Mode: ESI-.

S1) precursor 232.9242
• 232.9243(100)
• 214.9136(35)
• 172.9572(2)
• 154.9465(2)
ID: Likely inorganic or metal-containing ion. Estimated probability 0.80. Eluted at 1.3 min. Energy setting: 30.

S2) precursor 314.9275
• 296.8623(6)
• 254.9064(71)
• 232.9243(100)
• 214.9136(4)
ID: Likely inorganic or metal-containing ion. Estimated probability 0.80. Eluted at 1.3 min. Energy setting: 30.

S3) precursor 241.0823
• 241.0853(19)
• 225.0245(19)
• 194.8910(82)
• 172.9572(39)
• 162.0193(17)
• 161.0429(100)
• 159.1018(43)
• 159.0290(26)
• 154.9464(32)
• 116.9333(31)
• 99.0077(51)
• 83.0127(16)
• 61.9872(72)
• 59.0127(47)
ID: Composition C10H13N2O5-; not identified further. The spectrum may be mixed. Eluted at 1.3 min. Energy setting: 30.

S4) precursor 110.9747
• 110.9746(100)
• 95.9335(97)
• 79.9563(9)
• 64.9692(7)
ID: Likely inorganic or metal-containing ion. Estimated probability 0.80. The spectrum may be mixed. Eluted at 1.3 min. Energy setting: 30.

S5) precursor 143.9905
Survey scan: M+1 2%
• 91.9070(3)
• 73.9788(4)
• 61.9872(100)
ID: Likely salt cluster ion: C2H3NO5Na-. This scan alone may not settle the call. Estimated probability 0.92. Eluted at 1.3 min. Energy setting: 30.

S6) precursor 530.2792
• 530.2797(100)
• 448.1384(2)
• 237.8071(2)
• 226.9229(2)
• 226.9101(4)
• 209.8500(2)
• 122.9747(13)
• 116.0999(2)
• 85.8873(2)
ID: Tentative formulas, best first: C26H44NO8S- 0.11. Eluted at 1.3 min. Energy setting: 30.

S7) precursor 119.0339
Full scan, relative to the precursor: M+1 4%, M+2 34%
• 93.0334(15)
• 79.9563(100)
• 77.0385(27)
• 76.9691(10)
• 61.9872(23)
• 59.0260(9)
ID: Ion formula probably C4H7O4-. This scan alone may not settle the call. Some main peaks are unassigned, so the spectrum may be mixed. Eluted at 1.3 min. Energy setting: 30.

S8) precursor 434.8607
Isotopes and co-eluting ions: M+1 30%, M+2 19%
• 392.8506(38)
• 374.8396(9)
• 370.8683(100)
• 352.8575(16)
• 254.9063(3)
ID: Likely inorganic or metal-containing ion. Estimated probability 0.80. Eluted at 1.3 min. Energy setting: 30.

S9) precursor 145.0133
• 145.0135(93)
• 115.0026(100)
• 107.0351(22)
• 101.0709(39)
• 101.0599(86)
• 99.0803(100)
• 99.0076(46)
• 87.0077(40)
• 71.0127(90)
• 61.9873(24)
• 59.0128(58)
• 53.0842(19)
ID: Composition C5H5O5-; not identified further. Estimated probability 0.91. The spectrum may be mixed. Eluted at 1.3 min. Energy setting: 30.
Peaks: m/z 145.0135 C5H5O5- precursor; m/z 115.0026 C4H3O4- loss of CH2O; m/z 99.0076 C4H3O3- loss of CH2O2; m/z 87.0077 C3H3O3- loss of C2H2O2; m/z 71.0127 C3H3O2- loss of C2H2O3; m/z 59.0128 C2H3O2- loss of C3H2O3

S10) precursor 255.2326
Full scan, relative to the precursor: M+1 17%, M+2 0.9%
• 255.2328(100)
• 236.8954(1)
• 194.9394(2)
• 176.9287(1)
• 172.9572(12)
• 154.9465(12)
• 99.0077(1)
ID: C16H31O2-; most likely C16H32O2 as [M-H]-. No structure assigned. Eluted at 1.3 min. Energy setting: 30.

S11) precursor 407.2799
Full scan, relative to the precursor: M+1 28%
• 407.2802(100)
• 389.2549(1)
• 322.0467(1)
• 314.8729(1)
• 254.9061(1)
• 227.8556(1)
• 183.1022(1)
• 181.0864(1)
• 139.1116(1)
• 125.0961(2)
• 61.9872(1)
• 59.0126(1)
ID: Ion formula probably C24H39O5-. This scan alone may not settle the call. Eluted at 1.3 min. Energy setting: 30.

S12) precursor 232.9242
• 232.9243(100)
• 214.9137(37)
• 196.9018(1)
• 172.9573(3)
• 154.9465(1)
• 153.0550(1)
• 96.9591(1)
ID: Likely inorganic or metal-containing ion. Estimated probability 0.80. Eluted at 1.3 min. Energy setting: 30.

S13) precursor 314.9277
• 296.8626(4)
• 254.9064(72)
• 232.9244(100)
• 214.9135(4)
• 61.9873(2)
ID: Likely inorganic or metal-containing ion. Estimated probability 0.80. Eluted at 1.3 min. Energy setting: 30.

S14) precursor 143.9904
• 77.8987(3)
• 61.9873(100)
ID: Likely salt cluster ion: C2H3NO5Na-. This scan alone may not settle the call. Estimated probability 0.94. Eluted at 1.4 min. Energy setting: 30.

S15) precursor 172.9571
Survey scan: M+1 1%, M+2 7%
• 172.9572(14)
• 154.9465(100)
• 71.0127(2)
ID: Likely inorganic or metal-containing ion. Estimated probability 0.80. Eluted at 1.4 min. Energy setting: 30.

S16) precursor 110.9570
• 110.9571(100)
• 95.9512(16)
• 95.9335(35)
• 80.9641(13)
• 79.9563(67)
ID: Likely inorganic or metal-containing ion. This scan alone may not settle the call. Estimated probability 0.77. The spectrum may be mixed. Eluted at 1.4 min. Energy setting: 30.

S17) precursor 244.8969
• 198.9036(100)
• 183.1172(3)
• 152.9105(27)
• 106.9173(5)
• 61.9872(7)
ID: Likely inorganic or metal-containing ion. Estimated probability 0.80. Eluted at 1.4 min. Energy setting: 30.

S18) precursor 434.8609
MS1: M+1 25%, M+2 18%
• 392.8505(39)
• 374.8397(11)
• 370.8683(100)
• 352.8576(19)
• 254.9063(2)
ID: Likely inorganic or metal-containing ion. Estimated probability 0.80. Eluted at 1.4 min. Energy setting: 30.

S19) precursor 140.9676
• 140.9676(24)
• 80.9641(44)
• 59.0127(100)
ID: C2H5O3S2-; most likely C2H6O3S2 as [M-H]-. No structure assigned. This scan alone may not settle the call. Estimated probability 0.70. The spectrum may be mixed. Eluted at 1.4 min. Energy setting: 30.
Chance of each structure for C2H6O3S2 [M-H]-: 2-Mercaptoethanesulfonic acid, O=S(=O)(O)CCS, p=0.32; other, p=0.68
Peaks: m/z 140.9676 C2H5O3S2- precursor; m/z 80.9641 HO3S- loss of C2H4S; m/z 59.0127 C2H3O2- loss of H2OS2

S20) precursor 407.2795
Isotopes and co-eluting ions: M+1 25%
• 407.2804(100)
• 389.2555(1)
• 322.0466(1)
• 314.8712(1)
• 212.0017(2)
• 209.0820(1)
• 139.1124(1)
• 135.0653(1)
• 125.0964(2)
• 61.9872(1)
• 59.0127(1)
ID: Ion formula probably C24H39O5-. This scan alone may not settle the call. Eluted at 1.4 min. Energy setting: 30.

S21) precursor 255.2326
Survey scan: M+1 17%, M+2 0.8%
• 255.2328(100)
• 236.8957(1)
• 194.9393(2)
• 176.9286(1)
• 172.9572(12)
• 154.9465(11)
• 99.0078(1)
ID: C16H31O2-; most likely C16H32O2 as [M-H]-. No structure assigned. Eluted at 1.4 min. Energy setting: 30.

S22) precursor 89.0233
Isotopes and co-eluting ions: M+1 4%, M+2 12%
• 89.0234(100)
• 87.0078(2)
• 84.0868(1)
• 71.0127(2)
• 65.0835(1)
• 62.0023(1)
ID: Precursor loses H2O to 71.0127. Eluted at 1.4 min. Energy setting: 30.

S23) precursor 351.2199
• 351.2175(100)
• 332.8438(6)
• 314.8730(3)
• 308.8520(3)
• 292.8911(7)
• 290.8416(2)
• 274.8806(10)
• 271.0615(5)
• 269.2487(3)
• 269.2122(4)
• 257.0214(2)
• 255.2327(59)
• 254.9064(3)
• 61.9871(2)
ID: Tentative formulas, best first: C17H35O5S- 0.24. Eluted at 1.4 min. Energy setting: 30.

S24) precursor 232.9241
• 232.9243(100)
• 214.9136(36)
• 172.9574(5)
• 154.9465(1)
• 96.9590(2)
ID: Likely inorganic or metal-containing ion. Estimated probability 0.80. Eluted at 1.4 min. Energy setting: 30.

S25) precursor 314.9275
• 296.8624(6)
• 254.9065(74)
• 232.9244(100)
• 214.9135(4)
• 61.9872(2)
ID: Likely inorganic or metal-containing ion. Estimated probability 0.80. Eluted at 1.4 min. Energy setting: 30.

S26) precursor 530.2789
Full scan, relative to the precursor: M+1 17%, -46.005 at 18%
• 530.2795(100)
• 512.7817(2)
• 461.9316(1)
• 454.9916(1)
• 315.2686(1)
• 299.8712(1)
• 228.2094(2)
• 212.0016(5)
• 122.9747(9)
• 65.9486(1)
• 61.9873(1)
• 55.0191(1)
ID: Tentative formulas, best first: C26H44NO8S- 0.18. Eluted at 1.4 min. Energy setting: 30.

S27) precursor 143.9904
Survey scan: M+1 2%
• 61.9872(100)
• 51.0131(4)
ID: Likely salt cluster ion: C2H3NO5Na-. This scan alone may not settle the call. Estimated probability 0.95. Eluted at 1.4 min. Energy setting: 30.

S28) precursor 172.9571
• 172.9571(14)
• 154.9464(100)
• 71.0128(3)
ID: Likely inorganic or metal-containing ion. Estimated probability 0.80. Eluted at 1.4 min. Energy setting: 30.

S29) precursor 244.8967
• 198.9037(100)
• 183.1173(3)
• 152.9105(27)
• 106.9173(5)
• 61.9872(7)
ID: Likely inorganic or metal-containing ion. Estimated probability 0.80. Eluted at 1.4 min. Energy setting: 30.

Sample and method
Sample origin: Mus musculus
Mass spectrometer: Thermo Q Exactive HF-X Orbitrap
Study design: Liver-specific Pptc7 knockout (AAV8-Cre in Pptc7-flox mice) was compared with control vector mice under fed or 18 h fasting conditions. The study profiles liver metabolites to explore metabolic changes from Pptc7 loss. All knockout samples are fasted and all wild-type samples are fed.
Sample metadata: material: Liver; method: HILIC negative mode; extract: acetonitrile/methanol/water 4/4/2; treatment: fed (control); genotype: wild type
Study: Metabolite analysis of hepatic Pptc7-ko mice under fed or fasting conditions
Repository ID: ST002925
